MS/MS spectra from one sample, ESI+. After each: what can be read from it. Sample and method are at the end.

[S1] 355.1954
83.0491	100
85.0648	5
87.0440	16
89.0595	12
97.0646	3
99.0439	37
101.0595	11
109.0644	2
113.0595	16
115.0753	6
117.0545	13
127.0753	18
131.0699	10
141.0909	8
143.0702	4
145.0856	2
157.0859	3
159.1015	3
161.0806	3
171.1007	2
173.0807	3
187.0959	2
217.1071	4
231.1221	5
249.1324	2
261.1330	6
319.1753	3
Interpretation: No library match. Tentative formulas, best first: C15H31O9+ 0.89. If right, neutral C15H30O9, [M+H]+. Under C15H31O9+: assigned ions: 261.1330 C12H21O6+, 141.0909 C8H13O2+, 131.0699 C6H11O3+, 127.0753 C7H11O2+, 117.0545 C5H9O3+, 115.0753 C6H11O2+, 113.0595 C6H9O2+, 101.0595 C5H9O2+, 99.0439 C5H7O2+, 89.0595 C4H9O2+, 87.0440 C4H7O2+, 85.0648 C5H9O+, 83.0491 C5H7O+. Retention 146 s.

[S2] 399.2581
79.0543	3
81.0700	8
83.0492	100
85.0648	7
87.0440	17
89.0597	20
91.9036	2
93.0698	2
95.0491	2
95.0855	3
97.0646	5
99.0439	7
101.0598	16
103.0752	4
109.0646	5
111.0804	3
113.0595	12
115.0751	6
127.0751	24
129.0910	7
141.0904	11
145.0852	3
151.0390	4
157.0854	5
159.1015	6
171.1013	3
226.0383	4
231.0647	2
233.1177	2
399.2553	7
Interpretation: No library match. Tentative formulas, best first: C18H39O9+ 0.84. If right, neutral C18H38O9, [M+H]+. Under C18H39O9+: fragments: 159.1015 C8H15O3+, 157.0854 C8H13O3+, 151.0390 C8H7O3+, 141.0904 C8H13O2+, 129.0910 C7H13O2+, 127.0751 C7H11O2+, 115.0751 C6H11O2+, 113.0595 C6H9O2+, 109.0646 C7H9O+, 101.0598 C5H9O2+, 99.0439 C5H7O2+, 97.0646 C6H9O+, 89.0597 C4H9O2+, 87.0440 C4H7O2+, 85.0648 C5H9O+, 83.0492 C5H7O+, 81.0700 C6H9+. Retention 173 s.

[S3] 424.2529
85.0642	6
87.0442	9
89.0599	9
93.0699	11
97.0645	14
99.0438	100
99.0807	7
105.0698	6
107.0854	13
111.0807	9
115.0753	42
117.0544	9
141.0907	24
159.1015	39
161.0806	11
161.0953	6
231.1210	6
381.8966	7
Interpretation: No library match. Tentative formulas, best first: C19H38NO9+ 0.83. If right, neutral C19H34O9, [M+NH4]+. Under C19H38NO9+: fragment formulas: 161.0953 C11H13O+, 161.0806 C7H13O4+, 159.1015 C8H15O3+, 141.0907 C8H13O2+, 117.0544 C5H9O3+, 115.0753 C6H11O2+, 111.0807 C7H11O+, 107.0854 C8H11+, 105.0698 C8H9+, 99.0807 C6H11O+, 99.0438 C5H7O2+, 97.0645 C6H9O+, 93.0699 C7H9+, 89.0599 C4H9O2+, 87.0442 C4H7O2+, 85.0642 C5H9O+. Retention 229 s.

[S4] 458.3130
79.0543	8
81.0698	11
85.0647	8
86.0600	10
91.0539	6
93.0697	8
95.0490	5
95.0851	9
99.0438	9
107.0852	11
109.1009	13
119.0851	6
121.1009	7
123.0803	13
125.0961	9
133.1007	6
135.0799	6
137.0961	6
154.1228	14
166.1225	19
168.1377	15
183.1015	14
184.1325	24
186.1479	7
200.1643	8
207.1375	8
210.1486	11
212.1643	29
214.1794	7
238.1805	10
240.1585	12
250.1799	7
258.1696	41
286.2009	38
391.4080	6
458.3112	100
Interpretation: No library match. Formula: undetermined. Low-mass fragments fit 166.1225 C10H16NO+, 154.1228 C9H16NO+, 137.0961 C9H13O+, 135.0799 C9H11O+, 133.1007 C10H13+, 125.0961 C8H13O+, 123.0803 C8H11O+, 121.1009 C9H13+, 119.0851 C9H11+, 109.1009 C8H13+, 107.0852 C8H11+, 99.0438 C5H7O2+, 95.0851 C7H11+, 95.0490 C6H7O+, 93.0697 C7H9+, 91.0539 C7H7+, 86.0600 C4H8NO+, 85.0647 C5H9O+, 81.0698 C6H9+, 79.0543 C6H7+. Retention 309 s.

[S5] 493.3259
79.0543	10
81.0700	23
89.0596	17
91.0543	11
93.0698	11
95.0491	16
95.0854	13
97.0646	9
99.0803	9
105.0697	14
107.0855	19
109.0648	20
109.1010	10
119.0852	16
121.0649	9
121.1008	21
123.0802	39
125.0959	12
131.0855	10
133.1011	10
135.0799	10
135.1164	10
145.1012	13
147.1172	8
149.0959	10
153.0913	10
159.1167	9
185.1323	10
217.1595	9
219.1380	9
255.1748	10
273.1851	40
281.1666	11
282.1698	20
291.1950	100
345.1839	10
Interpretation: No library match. Tentative formulas, best first: C27H45N2O6+ 0.72. Under C27H45N2O6+: peaks explained: 291.1950 C18H27O3+, 282.1698 C15H24NO4+, 273.1851 C18H25O2+, 255.1748 C18H23O+, 219.1380 C14H19O2+, 185.1323 C14H17+, 159.1167 C12H15+, 153.0913 C9H13O2+, 149.0959 C10H13O+, 147.1172 C11H15+, 145.1012 C11H13+, 135.1164 C10H15+, 135.0799 C9H11O+, 133.1011 C10H13+, 131.0855 C10H11+, 125.0959 C8H13O+, 123.0802 C8H11O+, 121.1008 C9H13+, 121.0649 C8H9O+, 119.0852 C9H11+, 109.1010 C8H13+, 109.0648 C7H9O+, 107.0855 C8H11+, 105.0697 C8H9+, 99.0803 C6H11O+, 97.0646 C6H9O+, 95.0854 C7H11+, 95.0491 C6H7O+, 93.0698 C7H9+, 91.0543 C7H7+, 81.0700 C6H9+, 79.0543 C6H7+. Retention 398 s.

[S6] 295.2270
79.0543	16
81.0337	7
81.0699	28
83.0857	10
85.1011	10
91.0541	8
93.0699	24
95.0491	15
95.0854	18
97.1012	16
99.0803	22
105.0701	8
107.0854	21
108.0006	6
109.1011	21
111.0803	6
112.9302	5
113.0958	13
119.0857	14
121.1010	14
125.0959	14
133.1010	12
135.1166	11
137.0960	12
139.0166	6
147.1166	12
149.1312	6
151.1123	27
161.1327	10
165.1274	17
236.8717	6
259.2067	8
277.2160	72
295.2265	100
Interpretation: Likely formula C18H30O3 ([M+H]+, ion C18H31O3+). Class: Fatty Acyls. Retention 460 s.
Assigned peaks: 295.2265 precursor; 277.2160 C18H29O2+; 165.1274 C11H17O+; 161.1327 C12H17+; 151.1123 C10H15O+; 147.1166 C11H15+; 137.0960 C9H13O+; 135.1166 C10H15+; 133.1010 C10H13+; 125.0959 C8H13O+; 121.1010 C9H13+; 119.0857 C9H11+; 113.0958 C7H13O+; 111.0803 C7H11O+; 109.1011 C8H13+; 107.0854 C8H11+; 105.0701 C8H9+; 99.0803 C6H11O+; 97.1012 C7H13+; 95.0854 C7H11+; 95.0491 C6H7O+; 93.0699 C7H9+; 91.0541 C7H7+; 85.1011 C6H13+; 83.0857 C6H11+; 81.0699 C6H9+; 81.0337 C5H5O+; 79.0543 C6H7+

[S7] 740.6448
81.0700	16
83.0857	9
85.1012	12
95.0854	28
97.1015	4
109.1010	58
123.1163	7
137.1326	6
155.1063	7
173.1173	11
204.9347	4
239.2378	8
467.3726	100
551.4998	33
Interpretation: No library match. Formula: undetermined. Low-mass fragments fit 173.1173 C9H17O3+, 155.1063 C9H15O2+, 137.1326 C10H17+, 123.1163 C9H15+, 109.1010 C8H13+, 95.0854 C7H11+, 85.1012 C6H13+, 83.0857 C6H11+, 81.0700 C6H9+. Retention 564 s.

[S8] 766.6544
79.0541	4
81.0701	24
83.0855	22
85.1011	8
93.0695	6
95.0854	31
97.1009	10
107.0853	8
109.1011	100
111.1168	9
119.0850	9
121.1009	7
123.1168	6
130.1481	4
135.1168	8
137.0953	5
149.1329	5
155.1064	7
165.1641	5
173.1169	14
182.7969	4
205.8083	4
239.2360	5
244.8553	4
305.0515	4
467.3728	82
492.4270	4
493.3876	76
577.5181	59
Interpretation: Tentative composition C46H88NO7+. Retention 574 s.
Assigned peaks: 577.5181 C37H69O4+; 493.3876 C30H53O5+; 467.3728 C28H51O5+; 239.2360 C16H31O+; 173.1169 C9H17O3+; 165.1641 C12H21+; 155.1064 C9H15O2+; 149.1329 C11H17+; 137.0953 C9H13O+; 135.1168 C10H15+; 123.1168 C9H15+; 121.1009 C9H13+; 119.0850 C9H11+; 111.1168 C8H15+; 109.1011 C8H13+; 107.0853 C8H11+; 97.1009 C7H13+; 95.0854 C7H11+; 93.0695 C7H9+; 85.1011 C6H13+; 83.0855 C6H11+; 81.0701 C6H9+

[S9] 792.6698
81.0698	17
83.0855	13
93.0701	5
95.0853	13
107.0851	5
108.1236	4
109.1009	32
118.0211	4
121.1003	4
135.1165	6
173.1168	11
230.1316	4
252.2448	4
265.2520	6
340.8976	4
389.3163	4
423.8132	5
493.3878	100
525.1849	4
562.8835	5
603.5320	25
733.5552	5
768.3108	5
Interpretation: Likely formula C48H86O7 ([M+NH4]+, ion C48H90NO7+). Class: Glycerolipids. Retention 577 s.
Assigned peaks: 603.5320 C39H71O4+; 493.3878 C30H53O5+; 265.2520 C18H33O+; 173.1168 C9H17O3+; 135.1165 C10H15+; 121.1003 C9H13+; 109.1009 C8H13+; 107.0851 C8H11+; 95.0853 C7H11+; 93.0701 C7H9+; 83.0855 C6H11+; 81.0698 C6H9+

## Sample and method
Study organism: Homo sapiens
Instrument: Q Exactive
Preparation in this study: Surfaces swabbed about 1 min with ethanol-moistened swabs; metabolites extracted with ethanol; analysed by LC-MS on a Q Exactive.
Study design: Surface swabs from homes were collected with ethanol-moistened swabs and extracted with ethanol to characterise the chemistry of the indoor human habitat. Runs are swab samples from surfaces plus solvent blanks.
Material: surface swab
Extract: ethanol
Setting: house
Study: Homechem LCMS data
